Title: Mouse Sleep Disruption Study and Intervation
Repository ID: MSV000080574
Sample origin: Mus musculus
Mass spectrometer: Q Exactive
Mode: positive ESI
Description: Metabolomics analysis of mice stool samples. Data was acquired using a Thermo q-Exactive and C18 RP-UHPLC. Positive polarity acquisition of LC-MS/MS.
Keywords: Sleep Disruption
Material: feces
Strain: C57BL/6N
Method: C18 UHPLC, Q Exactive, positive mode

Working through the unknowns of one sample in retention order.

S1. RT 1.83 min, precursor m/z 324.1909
TOP (above 60% of base peak): [86.0965 [C5H12N+] 324.1891 [C14H27N3NaO4+ (precursor)]]
HIGH (25-60%): [70.0654 [C4H8N+] 225.1207 [C9H18N2NaO3+]]
MID (5-25%): [56.0499 [C3H6N+] 69.0702 [C5H9+] 72.0811 [C4H10N+] 84.0445 [C4H6NO+] 84.0809 [C5H10N+] 96.0443 [C5H6NO+] 104.0526 110.0712 [C5H8N3+] 116.0706 [C5H10NO2+] 120.0806 [C8H10N+] 129.1021 [C6H13N2O+] 130.0860 [C6H12NO2+] 136.0754 [C8H10NO+] 140.0679 [C5H11NNaO2+] 154.0837 [C6H13NNaO2+] 165.1019 [C9H13N2O+] 211.1052 [C8H16N2NaO3+] 234.0553]
LOW (below 5%): [85.0284 [C4H5O2+] 87.0552 [C3H7N2O+] 87.1000 113.0207 [C3H6NaO3+] 146.0595 [C9H8NO+] 157.1332 [C8H17N2O+]]
-> C14H27N3NaO4+; most likely C14H27N3O4 as [M+Na]+. No structure assigned.

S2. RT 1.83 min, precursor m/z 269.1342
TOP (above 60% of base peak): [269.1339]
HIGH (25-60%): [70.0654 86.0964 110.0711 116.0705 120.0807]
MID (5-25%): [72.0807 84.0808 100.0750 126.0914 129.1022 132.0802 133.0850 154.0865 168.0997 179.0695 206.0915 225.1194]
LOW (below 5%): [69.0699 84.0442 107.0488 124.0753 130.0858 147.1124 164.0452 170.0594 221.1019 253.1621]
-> Formula candidates: C9H21N2O7+, score 0.09. Low-mass fragments fit 147.1124 C6H15N2O2+, 116.0705 C5H10NO2+, 110.0711 C5H8N3+, 72.0807 C4H10N+, 70.0654 C4H8N+, 69.0699 C5H9+.

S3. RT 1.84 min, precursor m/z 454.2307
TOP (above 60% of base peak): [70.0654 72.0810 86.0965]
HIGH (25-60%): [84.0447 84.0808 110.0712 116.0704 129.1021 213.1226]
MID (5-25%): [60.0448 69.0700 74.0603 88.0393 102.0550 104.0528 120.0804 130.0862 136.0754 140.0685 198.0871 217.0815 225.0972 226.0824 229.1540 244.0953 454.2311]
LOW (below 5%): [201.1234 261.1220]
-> Formula candidates: C23H33N3NaO5+, score 0.12; C20H32N5O7+, score 0.11. Low-mass fragments fit 130.0862 C6H12NO2+, 120.0804 C8H10N+, 116.0704 C5H10NO2+, 110.0712 C5H8N3+, 102.0550 C4H8NO2+, 88.0393 C3H6NO2+, 86.0965 C5H12N+, 84.0808 C5H10N+, 84.0447 C4H6NO+, 74.0603 C3H8NO+, 72.0810 C4H10N+, 70.0654 C4H8N+, 69.0700 C5H9+, 60.0448 C2H6NO+.

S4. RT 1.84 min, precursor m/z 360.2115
TOP (above 60% of base peak): [72.0810 [C4H10N+] 86.0965 [C5H12N+]]
HIGH (25-60%): [70.0654 [C4H8N+] 118.0861 [C5H12NO2+]]
MID (5-25%): [56.0500 [C3H6N+] 84.0444 [C4H6NO+] 84.0809 [C5H10N+] 87.0997 99.0917 [C5H11N2+] 102.0551 [C4H8NO2+] 110.0713 [C5H8N3+] 116.0705 [C5H10NO2+] 120.0808 [C8H10N+] 129.1022 [C6H13N2O+] 130.0863 [C6H12NO2+] 132.1020 [C6H14NO2+] 136.0756 [C8H10NO+] 163.0753 [C10H11O2+] 169.1334 [C9H17N2O+] 183.1492 [C10H19N2O+] 197.1283 [C10H17N2O2+] 215.1386 [C10H19N2O3+] 217.1368 225.1230 [C11H17N2O3+] 228.1342 [C10H18N3O3+] 242.1495 [C11H20N3O3+] 310.2224 328.2343]
-> Tentatively Glu-Ile-Val, CCC(C)C(NC(=O)C(N)CCC(=O)O)C(=O)NC(C(=O)O)C(C)C or a related isomer (C16H29N3O6, [M+H]+).
Candidates for C16H29N3O6 [M+H]+, with the chance of each: Glu-Ile-Val, CCC(C)C(NC(=O)C(N)CCC(=O)O)C(=O)NC(C(=O)O)C(C)C: 0.34 | Glu-Leu-Val, CC(C)CC(NC(=O)C(N)CCC(=O)O)C(=O)NC(C(=O)O)C(C)C: 0.09 | none of these: 0.57

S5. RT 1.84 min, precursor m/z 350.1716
TOP (above 60% of base peak): [70.0654 [C4H8N+] 86.0965 [C5H12N+] 173.1284 [C8H17N2O2+]]
HIGH (25-60%): [72.0810 [C4H10N+] 84.0808 [C5H10N+] 116.0706 [C5H10NO2+] 129.1021 [C6H13N2O+] 248.1387 [C13H18N3O2+]]
MID (5-25%): [60.0449 [C2H6NO+] 84.0444 [C4H6NO+] 87.0551 [C3H7N2O+] 102.0550 [C4H8NO2+] 104.0528 [C4H10NS+] 110.0711 [C5H8N3+] 120.0808 [C8H10N+] 130.0860 [C6H12NO2+] 138.0524 147.1126 [C6H15N2O2+] 150.0584 [C5H12NO2S+] 157.0974 [C7H13N2O2+] 174.1311 182.0813 [C9H12NO3+] 201.1234 [C9H17N2O3+] 207.1129 [C11H15N2O2+] 222.1489 [C13H20NO2+] 253.1529 263.1390 [C14H19N2O3+] 291.1338]
-> C14H28N3O5S+; most likely C14H27N3O5S as [M+H]+. No structure assigned.
Candidates for C14H27N3O5S [M+H]+, with the chance of each: Ser-Ile-Met, CCC(C)C(NC(=O)C(N)CO)C(=O)NC(CCSC)C(=O)O: 0.30 | Ser-Leu-Met, CSCCC(NC(=O)C(CC(C)C)NC(=O)C(N)CO)C(=O)O: 0.16 | none of these: 0.54

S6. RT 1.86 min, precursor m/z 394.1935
TOP (above 60% of base peak): [86.0965 [C5H12N+]]
HIGH (25-60%): [70.0654 [C4H8N+] 120.0807 [C8H10N+]]
MID (5-25%): [69.0702 [C5H9+] 72.0810 [C4H10N+] 74.0603 [C3H8NO+] 84.0443 [C4H6NO+] 84.0809 [C5H10N+] 102.0549 [C4H8NO2+] 110.0712 [C5H8N3+] 116.0705 [C5H10NO2+] 129.1023 [C6H13N2O+] 130.0863 [C6H12NO2+] 136.0756 [C8H10NO+] 143.1177 [C7H15N2O+] 147.1127 [C6H15N2O2+] 233.1654 [C14H21N2O+] 234.1134 [C13H16NO3+] 261.1597 [C15H21N2O2+] 281.1127 [C13H17N2O5+] 307.1275 314.2301 375.1573]
LOW (below 5%): [87.0998 104.0529 121.0841 157.1334 [C8H17N2O+] 215.1387 [C10H19N2O3+]]
-> Ion formula probably C17H29N3NaO6+. This ion alone may not settle the call.

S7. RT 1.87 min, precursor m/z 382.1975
TOP (above 60% of base peak): [86.0965 [C5H12N+] 173.1285 [C8H17N2O2+]]
HIGH (25-60%): [70.0654 [C4H8N+] 72.0811 [C4H10N+] 84.0809 [C5H10N+] 120.0807 [C8H10N+] 136.0755 [C8H10NO+] 201.1230 [C9H17N2O3+]]
MID (5-25%): [60.0449 [C2H6NO+] 84.0447 [C4H6NO+] 87.0554 [C3H7N2O+] 87.0998 88.0392 [C3H6NO2+] 102.0549 [C4H8NO2+] 110.0713 [C5H8N3+] 116.0705 [C5H10NO2+] 129.1022 [C6H13N2O+] 130.0501 [C5H8NO3+] 147.1133 [C6H15N2O2+] 148.0602 [C5H10NO4+] 165.0545 [C9H9O3+] 174.1314 182.0808 [C9H12NO3+] 251.1498 [C11H23O6+] 382.1955 [C18H28N3O6+ (precursor)]]
LOW (below 5%): [74.0603 [C3H8NO+] 130.0863 [C6H12NO2+] 137.0790]
-> C18H28N3O6+; most likely C18H27N3O6 as [M+H]+. No structure assigned. A better scan would help confirm this.
Candidates for C18H27N3O6 [M+H]+, with the chance of each: Tyr-Thr-Val, CC(C)C(NC(=O)C(NC(=O)C(N)Cc1ccc(O)cc1)C(C)O)C(=O)O: 0.30 | none of these: 0.70

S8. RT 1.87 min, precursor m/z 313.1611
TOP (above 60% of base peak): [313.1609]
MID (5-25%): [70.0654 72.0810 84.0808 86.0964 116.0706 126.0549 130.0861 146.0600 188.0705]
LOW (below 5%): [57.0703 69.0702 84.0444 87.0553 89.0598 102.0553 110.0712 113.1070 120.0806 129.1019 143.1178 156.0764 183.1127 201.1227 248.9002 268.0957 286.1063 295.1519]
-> Low-mass fragments fit 156.0764 C6H10N3O2+, 116.0706 C5H10NO2+, 113.1070 C6H13N2+, 89.0598 C4H9O2+, 87.0553 C3H7N2O+, 86.0964 C5H12N+, 84.0808 C5H10N+, 84.0444 C4H6NO+, 72.0810 C4H10N+, 70.0654 C4H8N+, 57.0703 C4H9+.
